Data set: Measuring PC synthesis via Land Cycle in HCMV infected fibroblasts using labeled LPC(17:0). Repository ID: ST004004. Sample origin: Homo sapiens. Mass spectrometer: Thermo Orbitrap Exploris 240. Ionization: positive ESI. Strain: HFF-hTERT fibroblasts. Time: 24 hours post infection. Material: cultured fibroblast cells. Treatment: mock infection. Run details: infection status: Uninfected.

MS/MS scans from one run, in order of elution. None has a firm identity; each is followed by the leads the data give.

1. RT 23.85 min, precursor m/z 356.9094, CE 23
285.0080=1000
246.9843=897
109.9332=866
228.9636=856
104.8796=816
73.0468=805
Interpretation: Reads as inorganic or metal-containing ion.

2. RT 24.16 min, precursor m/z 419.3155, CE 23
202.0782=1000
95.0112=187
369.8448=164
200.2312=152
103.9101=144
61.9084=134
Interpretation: Tentative composition C26H43O4+. The spectrum may be mixed.

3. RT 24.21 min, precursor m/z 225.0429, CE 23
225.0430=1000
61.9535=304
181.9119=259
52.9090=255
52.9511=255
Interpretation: Reads as inorganic or metal-containing ion.
